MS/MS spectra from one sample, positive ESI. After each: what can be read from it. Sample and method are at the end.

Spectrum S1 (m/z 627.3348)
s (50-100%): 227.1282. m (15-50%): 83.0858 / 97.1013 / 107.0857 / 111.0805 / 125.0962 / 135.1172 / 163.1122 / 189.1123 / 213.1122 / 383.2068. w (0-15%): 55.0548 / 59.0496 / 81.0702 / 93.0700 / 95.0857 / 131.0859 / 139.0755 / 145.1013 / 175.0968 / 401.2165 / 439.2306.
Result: Fragments with one fitting formula: 163.1122 C11H15O+, 145.1013 C11H13+, 135.1172 C10H15+, 131.0859 C10H11+, 125.0962 C8H13O+, 111.0805 C7H11O+, 107.0857 C8H11+, 97.1013 C7H13+, 95.0857 C7H11+, 93.0700 C7H9+, 83.0858 C6H11+, 81.0702 C6H9+, 59.0496 C3H7O+, 55.0548 C4H7+. Formula candidates: C30H52NaO12+, score 0.38. RT 4.9 min.

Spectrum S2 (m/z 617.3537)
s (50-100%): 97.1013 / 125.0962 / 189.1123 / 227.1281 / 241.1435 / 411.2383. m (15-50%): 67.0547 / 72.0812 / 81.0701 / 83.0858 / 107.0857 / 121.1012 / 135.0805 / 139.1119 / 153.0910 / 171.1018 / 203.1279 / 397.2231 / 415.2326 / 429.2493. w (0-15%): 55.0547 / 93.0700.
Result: Best ion formula, uncertain: C31H53O12+. RT 4.9 min.
Annotated peaks: 55.0547 C4H7+; 67.0547 C5H7+; 81.0701 C6H9+; 83.0858 C6H11+; 93.0700 C7H9+; 97.1013 C7H13+; 107.0857 C8H11+; 121.1012 C9H13+; 125.0962 C8H13O+; 135.0805 C9H11O+; 139.1119 C9H15O+; 153.0910 C9H13O2+; 171.1018 C9H15O3+; 189.1123 C9H17O4+; 203.1279 C10H19O4+; 227.1281 C12H19O4+; 241.1435 C13H21O4+; 397.2231 C21H33O7+; 411.2383 C22H35O7+; 415.2326 C21H35O8+; 429.2493 C22H37O8+

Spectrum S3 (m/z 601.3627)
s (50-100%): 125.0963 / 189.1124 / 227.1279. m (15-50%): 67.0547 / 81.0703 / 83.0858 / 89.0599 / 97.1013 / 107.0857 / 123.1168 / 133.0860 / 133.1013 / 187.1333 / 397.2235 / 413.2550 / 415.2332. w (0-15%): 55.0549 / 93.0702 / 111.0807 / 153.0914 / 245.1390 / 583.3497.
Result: Fragments with one fitting formula: 153.0914 C9H13O2+, 133.1013 C10H13+, 133.0860 C6H13O3+, 125.0963 C8H13O+, 123.1168 C9H15+, 111.0807 C7H11O+, 107.0857 C8H11+, 97.1013 C7H13+, 93.0702 C7H9+, 89.0599 C4H9O2+, 83.0858 C6H11+, 81.0703 C6H9+, 67.0547 C5H7+, 55.0549 C4H7+. Commonly read as 133.0860 (polyethylene glycol unit), 89.0599 (polyethylene glycol unit), though other structures fit. Formula candidates: C29H53N4O7S+, score 0.30. RT 5.1 min.

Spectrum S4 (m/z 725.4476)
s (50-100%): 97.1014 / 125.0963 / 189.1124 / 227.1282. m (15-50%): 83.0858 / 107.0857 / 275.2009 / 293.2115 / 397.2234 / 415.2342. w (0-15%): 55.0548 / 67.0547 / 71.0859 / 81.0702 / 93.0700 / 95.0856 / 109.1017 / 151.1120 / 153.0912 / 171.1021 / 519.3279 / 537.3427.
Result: Formula candidates: C39H65O12+, score 0.70. If right, neutral C39H64O12, [M+H]+. If C39H65O12+: fragments: 537.3427 C30H49O8+, 415.2342 C21H35O8+, 397.2234 C21H33O7+, 293.2115 C18H29O3+, 275.2009 C18H27O2+, 227.1282 C12H19O4+, 189.1124 C9H17O4+, 171.1021 C9H15O3+, 153.0912 C9H13O2+, 151.1120 C10H15O+, 125.0963 C8H13O+, 109.1017 C8H13+, 107.0857 C8H11+, 97.1014 C7H13+, 95.0856 C7H11+, 93.0700 C7H9+, 83.0858 C6H11+, 81.0702 C6H9+, 71.0859 C5H11+, 67.0547 C5H7+, 55.0548 C4H7+. RT 5.2 min.

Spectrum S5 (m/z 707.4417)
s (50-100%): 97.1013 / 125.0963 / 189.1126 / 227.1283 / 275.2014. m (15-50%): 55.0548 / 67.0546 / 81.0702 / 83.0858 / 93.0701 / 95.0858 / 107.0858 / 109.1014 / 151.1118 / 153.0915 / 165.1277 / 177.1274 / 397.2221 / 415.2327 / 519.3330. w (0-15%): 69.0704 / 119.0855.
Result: Fragments with one fitting formula: 165.1277 C11H17O+, 153.0915 C9H13O2+, 151.1118 C10H15O+, 125.0963 C8H13O+, 119.0855 C9H11+, 109.1014 C8H13+, 107.0858 C8H11+, 97.1013 C7H13+, 95.0858 C7H11+, 93.0701 C7H9+, 83.0858 C6H11+, 81.0702 C6H9+, 69.0704 C5H9+, 67.0546 C5H7+, 55.0548 C4H7+. Formula candidates: C37H63N4O7S+, score 0.20. RT 5.2 min.

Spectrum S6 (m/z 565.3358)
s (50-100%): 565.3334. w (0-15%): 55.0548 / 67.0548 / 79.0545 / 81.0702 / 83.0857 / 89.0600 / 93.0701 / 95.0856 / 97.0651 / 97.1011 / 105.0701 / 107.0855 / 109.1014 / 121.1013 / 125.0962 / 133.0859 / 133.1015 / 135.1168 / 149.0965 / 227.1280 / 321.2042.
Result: Fragments with one fitting formula: 149.0965 C10H13O+, 135.1168 C10H15+, 133.1015 C10H13+, 133.0859 C6H13O3+, 125.0962 C8H13O+, 121.1013 C9H13+, 109.1014 C8H13+, 107.0855 C8H11+, 105.0701 C8H9+, 97.1011 C7H13+, 97.0651 C6H9O+, 95.0856 C7H11+, 93.0701 C7H9+, 89.0600 C4H9O2+, 83.0857 C6H11+, 81.0702 C6H9+, 79.0545 C6H7+, 67.0548 C5H7+, 55.0548 C4H7+. Commonly read as 133.0859 (polyethylene glycol unit), 89.0600 (polyethylene glycol unit), though other structures fit. Formula candidates: C31H49O9+, score 0.12. RT 5.3 min.

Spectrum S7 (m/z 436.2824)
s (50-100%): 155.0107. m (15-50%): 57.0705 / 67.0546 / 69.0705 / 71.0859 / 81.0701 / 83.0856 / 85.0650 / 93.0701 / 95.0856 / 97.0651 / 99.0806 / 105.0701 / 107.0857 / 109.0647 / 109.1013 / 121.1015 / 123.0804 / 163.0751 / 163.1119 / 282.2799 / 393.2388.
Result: Best ion formula, uncertain: C21H43NO6P+. A better scan would help confirm this. (p = 0.71). RT 5.3 min.
Annotated peaks: 57.0705 C4H9+; 67.0546 C5H7+; 69.0705 C5H9+; 71.0859 C5H11+; 81.0701 C6H9+; 83.0856 C6H11+; 85.0650 C5H9O+; 93.0701 C7H9+; 95.0856 C7H11+; 97.0651 C6H9O+; 99.0806 C6H11O+; 105.0701 C8H9+; 107.0857 C8H11+; 109.0647 C7H9O+; 109.1013 C8H13+; 121.1015 C9H13+; 123.0804 C8H11O+; 155.0107 C3H8O5P+; 163.0751 C10H11O2+; 163.1119 C11H15O+; 282.2799 C18H36NO+

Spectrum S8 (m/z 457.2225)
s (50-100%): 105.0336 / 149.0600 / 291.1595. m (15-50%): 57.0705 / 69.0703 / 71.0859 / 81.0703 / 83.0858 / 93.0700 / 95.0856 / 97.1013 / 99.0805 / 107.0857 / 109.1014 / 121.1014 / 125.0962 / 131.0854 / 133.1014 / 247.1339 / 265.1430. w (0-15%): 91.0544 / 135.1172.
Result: Best ion formula, uncertain: C26H33O7+. Another ion of the same compound would help confirm this. (p = 0.59). RT 5.4 min.
Annotated peaks: 57.0705 C4H9+; 69.0703 C5H9+; 71.0859 C5H11+; 81.0703 C6H9+; 83.0858 C6H11+; 91.0544 C7H7+; 93.0700 C7H9+; 95.0856 C7H11+; 97.1013 C7H13+; 99.0805 C6H11O+; 105.0336 C7H5O+; 107.0857 C8H11+; 109.1014 C8H13+; 121.1014 C9H13+; 125.0962 C8H13O+; 131.0854 C10H11+; 133.1014 C10H13+; 135.1172 C10H15+; 149.0600 C9H9O2+; 247.1339 C15H19O3+; 265.1430 C15H21O4+; 291.1595 C17H23O4+

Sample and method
Organism: Homo sapiens
Instrument: Q Exactive
Study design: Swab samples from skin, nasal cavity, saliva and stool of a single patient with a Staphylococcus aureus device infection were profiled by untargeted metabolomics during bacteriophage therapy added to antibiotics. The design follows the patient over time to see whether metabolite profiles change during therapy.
Time: day 25
Extract: methanol-water (4:1)
Material: saliva swab
Method: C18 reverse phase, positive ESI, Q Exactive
Treatment: bacteriophage therapy with antibiotics
Clinical group: Staphylococcus aureus device infection
Study: Bacteriophage
Keywords: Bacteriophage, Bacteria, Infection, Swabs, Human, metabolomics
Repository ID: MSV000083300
